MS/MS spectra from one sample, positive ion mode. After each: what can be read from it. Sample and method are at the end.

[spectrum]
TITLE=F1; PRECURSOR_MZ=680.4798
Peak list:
	607.390(100.0) "C38H56O4P+ (loss of C4H11N)"
	551.328(70.4) "C34H48O4P+"
	495.265(50.9) "C30H40O4P+"
	663.451(36.9)
	608.394(33.7)
	552.331(26.9)
	664.456(26.7)
	496.269(20.1)
	553.333(7.9)
	665.460(6.6)
	609.393(5.7)
	539.522(5.4)
	439.204(4.5) "C26H32O4P+"
	536.505(3.3)
Result: Likely Tris(2,4-di-tert-butylphenyl)phosphate, CC(C)(C)c1ccc(OP(=O)(Oc2ccc(C(C)(C)C)cc2C(C)(C)C)Oc2ccc(C(C)(C)C)cc2C(C)(C)C)c(C(C)(C)C)c1 or a close isomer (C42H63O4P, [M+NH4]+). Class: Organic phosphoric acids and derivatives. Observed at 692 s.
Chance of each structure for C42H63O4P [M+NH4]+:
  Tris(2,4-di-tert-butylphenyl)phosphate, CC(C)(C)c1ccc(OP(=O)(Oc2ccc(C(C)(C)C)cc2C(C)(C)C)Oc2ccc(C(C)(C)C)cc2C(C)(C)C)c(C(C)(C)C)c1, p=0.37
  other, p=0.63

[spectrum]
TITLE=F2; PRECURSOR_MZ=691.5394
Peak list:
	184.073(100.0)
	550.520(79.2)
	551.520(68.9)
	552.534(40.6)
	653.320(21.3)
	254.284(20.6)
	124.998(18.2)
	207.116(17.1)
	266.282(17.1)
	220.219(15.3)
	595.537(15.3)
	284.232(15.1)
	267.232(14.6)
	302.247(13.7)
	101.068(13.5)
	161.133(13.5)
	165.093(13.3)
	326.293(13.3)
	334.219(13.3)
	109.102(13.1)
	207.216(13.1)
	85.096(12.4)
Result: Losses from the precursor: C2H8NO4P to 550.520. Fragments with one fitting formula: 161.133 C12H17+, 109.102 C8H13+. No confident formula. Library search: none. Observed at 753 s.

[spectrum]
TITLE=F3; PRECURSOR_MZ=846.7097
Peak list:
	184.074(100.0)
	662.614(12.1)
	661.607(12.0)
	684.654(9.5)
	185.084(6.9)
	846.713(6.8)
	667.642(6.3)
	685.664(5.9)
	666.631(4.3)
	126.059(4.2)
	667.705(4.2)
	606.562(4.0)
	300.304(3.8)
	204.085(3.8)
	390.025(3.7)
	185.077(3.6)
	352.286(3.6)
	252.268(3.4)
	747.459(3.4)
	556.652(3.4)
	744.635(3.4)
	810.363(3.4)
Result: Best ion formula, uncertain: C48H98N2O7P+. The selected precursor is its M+1 isotope peak. Observed at 799 s.

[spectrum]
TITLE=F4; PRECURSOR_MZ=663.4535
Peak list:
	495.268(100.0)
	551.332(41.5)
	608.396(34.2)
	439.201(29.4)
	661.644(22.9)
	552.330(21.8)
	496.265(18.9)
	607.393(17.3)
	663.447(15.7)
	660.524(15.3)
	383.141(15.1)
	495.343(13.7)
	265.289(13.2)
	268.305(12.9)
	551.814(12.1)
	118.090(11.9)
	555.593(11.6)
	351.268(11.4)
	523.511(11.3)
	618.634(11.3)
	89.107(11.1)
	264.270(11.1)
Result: Likely Tris(2,4-di-tert-butylphenyl)phosphate, CC(C)(C)c1ccc(OP(=O)(Oc2ccc(C(C)(C)C)cc2C(C)(C)C)Oc2ccc(C(C)(C)C)cc2C(C)(C)C)c(C(C)(C)C)c1 or a close isomer (C42H63O4P, [M+H]+). Observed at 734 s.

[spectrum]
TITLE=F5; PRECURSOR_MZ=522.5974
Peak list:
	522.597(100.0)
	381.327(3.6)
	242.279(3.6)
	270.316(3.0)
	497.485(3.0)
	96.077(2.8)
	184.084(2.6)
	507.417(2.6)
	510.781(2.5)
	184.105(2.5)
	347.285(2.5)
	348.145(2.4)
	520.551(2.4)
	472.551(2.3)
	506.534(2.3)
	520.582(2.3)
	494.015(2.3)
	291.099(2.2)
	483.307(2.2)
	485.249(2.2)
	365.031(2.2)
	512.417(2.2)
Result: Best ion formula, uncertain: C36H76N+. Observed at 789 s.

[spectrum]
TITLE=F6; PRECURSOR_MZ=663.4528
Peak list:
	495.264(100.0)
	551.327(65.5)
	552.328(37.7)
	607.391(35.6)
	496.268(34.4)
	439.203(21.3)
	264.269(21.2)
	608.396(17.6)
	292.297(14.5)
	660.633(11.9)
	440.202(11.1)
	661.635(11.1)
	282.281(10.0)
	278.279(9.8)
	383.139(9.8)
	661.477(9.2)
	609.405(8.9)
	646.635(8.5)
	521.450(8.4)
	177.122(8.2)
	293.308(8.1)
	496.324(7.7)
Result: The ion is C42H64O4P+. Observed at 691 s.

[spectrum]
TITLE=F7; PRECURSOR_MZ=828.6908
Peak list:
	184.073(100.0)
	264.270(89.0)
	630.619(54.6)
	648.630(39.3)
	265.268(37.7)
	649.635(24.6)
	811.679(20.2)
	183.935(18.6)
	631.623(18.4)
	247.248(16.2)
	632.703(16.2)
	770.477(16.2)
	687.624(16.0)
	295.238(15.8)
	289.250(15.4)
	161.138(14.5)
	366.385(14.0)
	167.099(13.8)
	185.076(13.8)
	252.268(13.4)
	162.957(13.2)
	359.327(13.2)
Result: Losses from the precursor: C6H12O6 to 648.630. No confident formula. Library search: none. Observed at 762 s.

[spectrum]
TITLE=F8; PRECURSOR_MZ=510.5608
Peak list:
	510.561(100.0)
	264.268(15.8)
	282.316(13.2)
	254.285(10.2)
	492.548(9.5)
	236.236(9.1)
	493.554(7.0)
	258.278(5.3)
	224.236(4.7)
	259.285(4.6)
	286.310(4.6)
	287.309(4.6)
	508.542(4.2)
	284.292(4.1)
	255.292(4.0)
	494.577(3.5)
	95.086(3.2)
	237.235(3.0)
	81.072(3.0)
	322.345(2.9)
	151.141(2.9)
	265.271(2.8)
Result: Best ion formula, uncertain: C34H72NO+. Observed at 711 s.

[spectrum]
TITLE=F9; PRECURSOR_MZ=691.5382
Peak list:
	550.518(100.0) "C35H68NO3+"
	551.521(41.6)
	184.074(15.8)
	267.230(13.1)
	552.534(9.6) "C35H70NO3+"
	689.675(9.4)
	688.565(8.9)
	532.506(8.7)
	120.969(8.0) "C2H2O4P+"
	309.299(7.0)
	135.077(6.7) "C4H11N2O3+"
	101.070(6.4) "C4H9N2O+"
	394.284(6.4)
	689.455(6.3)
	86.100(6.2)
	264.267(6.1)
	413.357(6.1)
	352.098(5.9)
	407.730(5.8)
	627.569(5.7)
	249.140(5.7)
	654.635(5.7)
Result: Best ion formula, uncertain: C37H76N2O7P+. Observed at 727 s.

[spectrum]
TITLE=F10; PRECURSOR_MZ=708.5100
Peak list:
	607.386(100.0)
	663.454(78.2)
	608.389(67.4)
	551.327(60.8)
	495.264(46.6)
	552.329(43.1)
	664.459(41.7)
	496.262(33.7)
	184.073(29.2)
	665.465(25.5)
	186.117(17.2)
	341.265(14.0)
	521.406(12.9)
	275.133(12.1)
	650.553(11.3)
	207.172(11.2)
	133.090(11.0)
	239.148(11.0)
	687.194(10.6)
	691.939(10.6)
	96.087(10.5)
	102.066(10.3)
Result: Losses from the precursor: C2H7N to 663.454. Fragments with one fitting formula: 102.066 C3H8N3O+. No confident formula. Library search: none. Observed at 727 s.

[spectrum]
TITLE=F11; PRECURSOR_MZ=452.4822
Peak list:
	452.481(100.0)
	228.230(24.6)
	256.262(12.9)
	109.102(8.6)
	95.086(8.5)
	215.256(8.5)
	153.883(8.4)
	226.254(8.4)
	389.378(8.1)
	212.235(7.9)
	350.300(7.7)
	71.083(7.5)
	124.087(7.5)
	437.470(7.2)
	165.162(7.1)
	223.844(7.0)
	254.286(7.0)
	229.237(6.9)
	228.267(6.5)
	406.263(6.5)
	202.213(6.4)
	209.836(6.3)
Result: Best ion formula, uncertain: C30H62NO+. A better scan would help confirm this. Observed at 740 s.

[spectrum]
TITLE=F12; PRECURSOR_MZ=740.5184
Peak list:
	599.500(100.0) "C37H68NaO4+"
	600.503(73.4)
	313.274(54.6) "C19H37O3+"
	603.534(48.3) "C37H72NaO4+"
	164.008(47.4) "C2H8NNaO4P+"
	697.478(47.0) "C37H71NaO8P+ (loss of C2H5N)"
	426.985(23.9)
	601.512(23.9)
	120.965(18.2)
	683.503(17.6)
	740.518(16.1) "C39H76NNaO8P+ (precursor)"
	577.522(15.7) "C37H69O4+"
	330.305(15.5)
	387.297(14.7)
	707.586(14.7)
	601.628(13.9)
	604.533(13.7)
	265.255(13.3)
	698.483(13.3)
	117.087(13.1)
	131.080(12.9)
	199.154(12.5)
Result: Best ion formula, uncertain: C39H76NNaO8P+. Class: Glycerophospholipids. Observed at 772 s.

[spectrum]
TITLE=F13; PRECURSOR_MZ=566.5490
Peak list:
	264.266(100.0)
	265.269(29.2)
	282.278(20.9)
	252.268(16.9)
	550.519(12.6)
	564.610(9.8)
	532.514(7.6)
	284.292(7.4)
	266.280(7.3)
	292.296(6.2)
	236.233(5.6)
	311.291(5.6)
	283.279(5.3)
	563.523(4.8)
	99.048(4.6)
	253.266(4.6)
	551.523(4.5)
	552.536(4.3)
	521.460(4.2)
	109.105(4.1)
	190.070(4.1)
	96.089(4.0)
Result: The ion is C36H72NO3+. Observed at 750 s.

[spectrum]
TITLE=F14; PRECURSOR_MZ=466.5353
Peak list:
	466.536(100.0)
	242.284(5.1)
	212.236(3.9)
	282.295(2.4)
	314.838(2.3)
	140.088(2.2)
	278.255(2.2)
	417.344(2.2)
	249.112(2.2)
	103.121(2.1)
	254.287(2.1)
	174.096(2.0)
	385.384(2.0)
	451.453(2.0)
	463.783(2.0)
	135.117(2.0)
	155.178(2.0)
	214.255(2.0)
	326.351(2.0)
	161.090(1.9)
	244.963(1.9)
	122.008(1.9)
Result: Best ion formula, uncertain: C32H68N+. Observed at 786 s.

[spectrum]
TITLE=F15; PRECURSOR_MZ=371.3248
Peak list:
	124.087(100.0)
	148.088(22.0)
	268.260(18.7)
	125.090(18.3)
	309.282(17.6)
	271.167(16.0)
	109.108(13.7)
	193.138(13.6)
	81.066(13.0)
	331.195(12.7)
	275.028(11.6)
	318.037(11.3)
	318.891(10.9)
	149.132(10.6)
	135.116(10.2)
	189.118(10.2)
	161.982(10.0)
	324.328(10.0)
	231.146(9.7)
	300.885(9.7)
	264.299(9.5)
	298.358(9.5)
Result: Fragments with one fitting formula: 135.116 C10H15+, 124.087 C6H10N3+. No confident formula. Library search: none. Observed at 802 s.

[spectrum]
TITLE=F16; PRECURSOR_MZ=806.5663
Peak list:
	184.073(100.0)
	185.078(13.9)
	362.276(11.4)
	146.983(9.1)
	86.095(7.6)
	577.526(7.1)
	604.530(6.7) "C38H70NO4+"
	804.624(6.4)
	662.618(5.9)
	157.837(5.8)
	178.127(5.5)
	315.282(5.5)
	223.157(5.4)
	141.099(5.3)
	328.855(5.0)
	293.207(4.9)
	747.501(4.9)
	493.384(4.8)
	476.328(4.7)
	772.607(4.7)
	804.571(4.6)
	111.091(4.5)
Result: A weak lead: PC 38:6, C46H80NO8P, [M+H]+. Observed at 743 s.

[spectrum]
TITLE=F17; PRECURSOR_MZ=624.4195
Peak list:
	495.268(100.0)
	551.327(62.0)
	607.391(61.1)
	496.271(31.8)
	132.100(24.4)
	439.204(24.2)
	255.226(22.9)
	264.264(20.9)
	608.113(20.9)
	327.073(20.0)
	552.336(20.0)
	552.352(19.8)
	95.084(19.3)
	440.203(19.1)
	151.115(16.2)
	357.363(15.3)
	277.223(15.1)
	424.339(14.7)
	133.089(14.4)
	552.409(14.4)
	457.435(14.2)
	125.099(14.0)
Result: No confident formula. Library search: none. Observed at 734 s.

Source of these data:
Organism: Homo sapiens sputum microbiota
Instrument: maXis
Sample metadata: material: cystic fibrosis sputum; treatment: sputum alone (no food)
Title: CF Sputum vs. Food
